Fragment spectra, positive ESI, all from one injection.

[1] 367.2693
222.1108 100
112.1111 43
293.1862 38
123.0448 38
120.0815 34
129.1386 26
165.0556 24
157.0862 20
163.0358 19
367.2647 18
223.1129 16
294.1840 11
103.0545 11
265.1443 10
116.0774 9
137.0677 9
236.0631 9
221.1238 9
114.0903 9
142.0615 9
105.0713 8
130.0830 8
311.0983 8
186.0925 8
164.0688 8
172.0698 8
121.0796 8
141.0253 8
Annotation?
[M+H]+ of C19H34N4O3; best candidate, uncertain: NCCCNCCCCNCCCNC(=O)CCc1ccc(O)c(O)c1. Observed at 4.1 min.
Peak assignments: 103.0545 C8H7+; 112.1111 C7H14N+; 120.0815 C8H10N+; 123.0448 C7H7O2+; 129.1386 C7H17N2+; 142.0615 C5H8N3O2+; 157.0862 C8H13O3+; 165.0556 C9H9O3+; 222.1108 C10H14N4O2+•; 293.1862 C16H25N2O3+ (loss of C3H10N2)
Ranked candidates for C19H34N4O3 [M+H]+: 0.54 NCCCNCCCCNCCCNC(=O)CCc1ccc(O)c(O)c1; 0.07 NCCCNCCCCN(CCCN)C(=O)CCc1ccc(O)c(O)c1; 0.39 something else

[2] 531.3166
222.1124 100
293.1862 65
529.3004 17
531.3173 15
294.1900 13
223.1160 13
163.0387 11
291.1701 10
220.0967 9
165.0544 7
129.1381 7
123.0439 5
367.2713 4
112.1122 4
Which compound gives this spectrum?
Likely Kukoamine A, O=C(CCc1ccc(O)c(O)c1)NCCCNCCCCNCCCNC(=O)CCc1ccc(O)c(O)c1 (C28H42N4O6, [M+H]+). Class: Phenols. Observed at 4.1 min.
Peak assignments: 112.1122 C7H14N+; 123.0439 C7H7O2+; 129.1381 C7H17N2+; 163.0387 C9H7O3+; 165.0544 C9H9O3+; 220.0967 C12H14NO3+; 222.1124 C12H16NO3+; 291.1701 C16H23N2O3+; 293.1862 C16H25N2O3+; 367.2713 C19H35N4O3+; 531.3173 precursor
Ranked candidates for C28H42N4O6 [M+H]+: 0.72 Kukoamine A, O=C(CCc1ccc(O)c(O)c1)NCCCNCCCCNCCCNC(=O)CCc1ccc(O)c(O)c1; 0.21 Kukoamine B, NCCCN(CCCCNCCCNC(=O)CCc1ccc(O)c(O)c1)C(=O)CCc1ccc(O)c(O)c1; 0.03 Kukoamine C, NCCCN(CCCCN(CCCN)C(=O)CCc1ccc(O)c(O)c1)C(=O)CCc1ccc(O)c(O)c1; 0.04 something else

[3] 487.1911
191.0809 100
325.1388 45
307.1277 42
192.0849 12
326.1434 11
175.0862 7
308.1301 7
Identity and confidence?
Ion C21H31N2O11+, likely [M+H]+ of C21H30N2O11; structure open. Observed at 4.5 min.
Peak assignments: 175.0862 C10H11N2O+; 191.0809 C10H11N2O2+; 307.1277 C15H19N2O5+; 325.1388 C15H21N2O6+

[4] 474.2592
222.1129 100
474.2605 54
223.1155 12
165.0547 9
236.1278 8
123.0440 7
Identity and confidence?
Likely Di-dihydrocaffeoyl spermidine, O=C(CCc1ccc(O)c(O)c1)NCCCCNCCCNC(=O)CCc1ccc(O)c(O)c1 (C25H35N3O6, [M+H]+). Class: Phenols. Observed at 4.4 min.
Peak assignments: 123.0440 C7H7O2+; 165.0547 C9H9O3+; 222.1129 C12H16NO3+; 236.1278 C13H18NO3+; 474.2605 precursor
Ranked candidates for C25H35N3O6 [M+H]+: 0.80 Di-dihydrocaffeoyl spermidine, O=C(CCc1ccc(O)c(O)c1)NCCCCNCCCNC(=O)CCc1ccc(O)c(O)c1; 0.06 NCCCCN(CCCNC(=O)CCc1ccc(O)c(O)c1)C(=O)CCc1ccc(O)c(O)c1; 0.03 NCCCNCCCCN(C(=O)CCc1ccc(O)c(O)c1)C(=O)CCc1ccc(O)c(O)c1; 0.03 NCCCN(CCCCNC(=O)CCc1ccc(O)c(O)c1)C(=O)CCc1ccc(O)c(O)c1; 0.08 something else

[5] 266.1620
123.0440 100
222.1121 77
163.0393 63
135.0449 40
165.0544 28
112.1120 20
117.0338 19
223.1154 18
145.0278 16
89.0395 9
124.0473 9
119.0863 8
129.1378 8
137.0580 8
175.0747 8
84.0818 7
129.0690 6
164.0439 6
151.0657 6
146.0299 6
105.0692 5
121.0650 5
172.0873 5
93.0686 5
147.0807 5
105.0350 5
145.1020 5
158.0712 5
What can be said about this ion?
By mass alone: 129.1378 C7H17N2+, 129.0690 C10H9+, 119.0863 C9H11+, 112.1120 C7H14N+, 105.0692 C8H9+, 89.0395 C7H5+. No confident formula. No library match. Observed at 4.1 min.

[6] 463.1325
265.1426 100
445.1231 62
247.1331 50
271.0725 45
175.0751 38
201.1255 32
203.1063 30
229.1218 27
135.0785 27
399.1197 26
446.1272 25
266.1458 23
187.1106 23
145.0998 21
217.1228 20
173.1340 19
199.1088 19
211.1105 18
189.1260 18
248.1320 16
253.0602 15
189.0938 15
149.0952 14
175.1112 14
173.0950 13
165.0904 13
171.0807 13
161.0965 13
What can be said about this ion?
Neutral losses: H2O to 445.1231. No confident formula. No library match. Observed at 4.1 min.

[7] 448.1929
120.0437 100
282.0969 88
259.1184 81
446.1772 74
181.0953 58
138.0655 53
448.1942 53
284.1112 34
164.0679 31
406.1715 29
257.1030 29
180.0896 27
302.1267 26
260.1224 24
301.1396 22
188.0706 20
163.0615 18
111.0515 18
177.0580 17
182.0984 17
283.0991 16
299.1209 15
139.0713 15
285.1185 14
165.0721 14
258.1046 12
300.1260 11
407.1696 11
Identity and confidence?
Ion formula probably C19H26N7O6+. Observed at 4.2 min.
Peak assignments: 120.0437 C7H6NO+; 138.0655 C6H8N3O+; 163.0615 C7H7N4O+; 177.0580 C13H7N+•; 180.0896 C9H12N2O2+•; 188.0706 C11H10NO2+; 285.1185 C11H17N4O5+; 299.1209 C11H17N5O5+•; 300.1260 C18H14N5+; 406.1715 C18H24N5O6+ (loss of CH2N2); 407.1696 C17H23N6O6+ (loss of C2H3N); 448.1942 precursor
Ranked candidates for C19H25N7O6 [M+H]+: 0.20 NC1=NC2=NCC(CNc3ccc(C(=O)NC(CCCOO)C(=O)O)cc3)NC2C(=O)N1; 0.13 NC1=NC2NCC(CNc3ccc(C(=O)NC(CCC(=O)O)C(=O)O)cc3)NC2C(=O)N1; 0.67 something else

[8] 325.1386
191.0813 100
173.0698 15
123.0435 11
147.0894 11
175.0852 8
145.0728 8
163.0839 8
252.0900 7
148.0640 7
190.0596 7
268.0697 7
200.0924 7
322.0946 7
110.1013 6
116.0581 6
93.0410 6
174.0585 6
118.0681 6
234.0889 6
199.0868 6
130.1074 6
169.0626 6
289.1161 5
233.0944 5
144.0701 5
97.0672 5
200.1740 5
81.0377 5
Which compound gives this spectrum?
Ion formula probably C15H21N2O6+. Observed at 4.5 min.
Peak assignments: 123.0435 C7H7O2+; 173.0698 C10H9N2O+; 191.0813 C10H11N2O2+; 199.0868 C12H11N2O+; 200.0924 C9H14NO4+
Ranked candidates for C15H20N2O6 [M+H]+: 0.45 Quinoxalinedione + 2Methyl +, Cc1cc2[nH]c(=O)c(=O)n(CC(O)C(O)C(O)CO)c2cc1C; 0.55 something else

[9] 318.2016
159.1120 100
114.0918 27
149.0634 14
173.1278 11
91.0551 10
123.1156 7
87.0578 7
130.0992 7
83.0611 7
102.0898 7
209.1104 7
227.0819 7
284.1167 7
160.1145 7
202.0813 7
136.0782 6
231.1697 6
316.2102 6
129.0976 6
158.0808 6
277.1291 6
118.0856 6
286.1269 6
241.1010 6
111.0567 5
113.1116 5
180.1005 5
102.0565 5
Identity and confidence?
By mass alone: 118.0856 C5H12NO2+, 114.0918 C6H12NO+, 91.0551 C7H7+, 83.0611 C4H7N2+. Candidate ion formulas, none certain: C14H28N3O5+ (50% of fragment height). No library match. Observed at 4.3 min.

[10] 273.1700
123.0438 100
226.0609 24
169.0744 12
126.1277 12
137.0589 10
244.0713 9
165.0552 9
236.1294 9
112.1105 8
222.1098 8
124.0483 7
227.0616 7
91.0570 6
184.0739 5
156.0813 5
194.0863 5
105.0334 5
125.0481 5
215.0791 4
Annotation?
By mass alone: 156.0813 C11H10N+, 126.1277 C8H16N+. No confident formula. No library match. Observed at 4.1 min.

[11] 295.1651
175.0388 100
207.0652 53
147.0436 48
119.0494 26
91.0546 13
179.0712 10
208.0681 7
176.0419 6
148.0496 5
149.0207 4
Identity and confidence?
The ion is C15H23N2O4+. Observed at 4.3 min.
Peak assignments: 91.0546 C7H7+; 119.0494 C8H7O+; 147.0436 C9H7O2+; 179.0712 C10H11O3+; 207.0652 C11H11O4+ (loss of C4H12N2)

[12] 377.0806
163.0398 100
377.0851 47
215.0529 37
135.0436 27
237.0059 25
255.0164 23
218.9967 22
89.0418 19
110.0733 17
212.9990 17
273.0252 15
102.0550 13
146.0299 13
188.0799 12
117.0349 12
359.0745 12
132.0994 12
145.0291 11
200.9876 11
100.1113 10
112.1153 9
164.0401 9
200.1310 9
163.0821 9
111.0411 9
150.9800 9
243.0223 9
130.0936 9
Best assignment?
By mass alone: 102.0550 C4H8NO2+, 100.1113 C6H14N+. No confident formula. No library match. Observed at 4.3 min.

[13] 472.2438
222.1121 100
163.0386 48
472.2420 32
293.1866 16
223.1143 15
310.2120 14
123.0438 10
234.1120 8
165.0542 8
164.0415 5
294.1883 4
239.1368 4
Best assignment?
[M+H]+ of C25H33N3O6; best candidate, uncertain: O=C(C=Cc1ccc(O)c(O)c1)NCCCCNCCCNC(=O)CCc1ccc(O)c(O)c1. Observed at 4.6 min.
Peak assignments: 123.0438 C7H7O2+; 163.0386 C9H7O3+; 165.0542 C9H9O3+; 222.1121 C12H16NO3+; 234.1120 C13H16NO3+; 293.1866 C16H25N2O3+; 310.2120 C16H28N3O3+; 472.2420 precursor
Ranked candidates for C25H33N3O6 [M+H]+: 0.61 O=C(C=Cc1ccc(O)c(O)c1)NCCCCNCCCNC(=O)CCc1ccc(O)c(O)c1; 0.39 something else

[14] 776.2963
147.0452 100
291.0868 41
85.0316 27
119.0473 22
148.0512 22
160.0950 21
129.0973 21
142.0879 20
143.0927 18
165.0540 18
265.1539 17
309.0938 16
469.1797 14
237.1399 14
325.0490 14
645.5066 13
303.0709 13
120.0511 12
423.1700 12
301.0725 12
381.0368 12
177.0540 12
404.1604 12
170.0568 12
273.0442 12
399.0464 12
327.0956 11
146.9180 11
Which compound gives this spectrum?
Ion formula probably C34H50NO19+. A better scan would help confirm this. Observed at 4.2 min.

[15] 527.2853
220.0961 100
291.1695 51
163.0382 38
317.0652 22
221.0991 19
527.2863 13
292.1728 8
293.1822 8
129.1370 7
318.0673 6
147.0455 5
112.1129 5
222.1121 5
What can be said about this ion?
Ion C28H39N4O6+, likely [M+H]+ of C28H38N4O6; structure open. Observed at 4.2 min.
Peak assignments: 112.1129 C7H14N+; 163.0382 C9H7O3+; 220.0961 C12H14NO3+; 222.1121 C12H16NO3+; 291.1695 C16H23N2O3+; 293.1822 C11H25N4O5+; 317.0652 C14H11N3O6+•; 527.2863 precursor
Ranked candidates for C28H38N4O6 [M+H]+: 0.47 O=C(C=Cc1ccc(O)c(O)c1)NCCCNCCCCNCCCNC(=O)C=Cc1ccc(O)c(O)c1; 0.17 NCCCN(CCCCN(CCCN)C(=O)C=Cc1ccc(O)c(O)c1)C(=O)C=Cc1ccc(O)c(O)c1; 0.36 something else

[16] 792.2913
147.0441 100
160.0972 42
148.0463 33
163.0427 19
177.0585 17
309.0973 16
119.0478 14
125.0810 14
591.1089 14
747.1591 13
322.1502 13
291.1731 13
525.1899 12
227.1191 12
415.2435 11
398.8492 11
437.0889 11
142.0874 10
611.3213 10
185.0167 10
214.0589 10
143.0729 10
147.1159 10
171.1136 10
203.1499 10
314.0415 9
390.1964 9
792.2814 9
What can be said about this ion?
Ion formula probably C34H50NO20+. Observed at 4.3 min.
Peak assignments: 147.0441 C9H7O2+; 147.1159 C11H15+; 160.0972 C7H14NO3+; 291.1731 C21H23O+; 309.0973 C15H17O7+; 322.1502 C13H24NO8+; 390.1964 C14H32NO11+; 415.2435 C32H31+; 591.1089 C22H25NO18+•

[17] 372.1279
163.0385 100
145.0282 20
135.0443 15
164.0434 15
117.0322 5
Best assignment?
No confident formula. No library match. Observed at 4.4 min.

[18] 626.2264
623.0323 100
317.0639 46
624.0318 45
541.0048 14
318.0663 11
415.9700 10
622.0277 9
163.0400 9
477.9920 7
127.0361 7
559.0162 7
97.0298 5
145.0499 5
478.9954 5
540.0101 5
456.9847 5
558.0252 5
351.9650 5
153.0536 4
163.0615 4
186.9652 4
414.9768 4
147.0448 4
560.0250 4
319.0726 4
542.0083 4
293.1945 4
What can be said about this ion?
Ion formula probably C25H40NO17+. A better scan would help confirm this. Much of the strong signal is not assigned to this ion. Observed at 4.3 min.

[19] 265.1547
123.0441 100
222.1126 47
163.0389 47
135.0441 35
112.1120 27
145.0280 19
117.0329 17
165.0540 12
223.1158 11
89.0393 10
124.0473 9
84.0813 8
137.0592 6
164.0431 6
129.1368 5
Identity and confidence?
Ion C14H21N2O3+, likely [M+H]+ of C14H20N2O3; structure open. Observed at 4.1 min.
Peak assignments: 84.0813 C5H10N+; 89.0393 C7H5+; 112.1120 C7H14N+; 117.0329 C8H5O+; 123.0441 C7H7O2+; 135.0441 C8H7O2+; 137.0592 C8H9O2+; 145.0280 C9H5O2+; 163.0389 C9H7O3+; 165.0540 C9H9O3+; 222.1126 C12H16NO3+ (loss of C2H5N)
Ranked candidates for C14H20N2O3 [M+H]+: 0.15 N-(5-aminopentyl)-3-(3,4-dihydroxyphenyl)prop-2-enamide, NCCCCCNC(=O)C=Cc1ccc(O)c(O)c1 (in silico); 0.85 something else

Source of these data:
Source: Solanum tuberosum
MS platform: maXis Impact
Run details: treatment: raw (unprocessed); flesh color: Purple; material: potato tuber; strain: Purple Majesty; method: C18 reversed-phase, positive polarity, maXis Impact
Dataset: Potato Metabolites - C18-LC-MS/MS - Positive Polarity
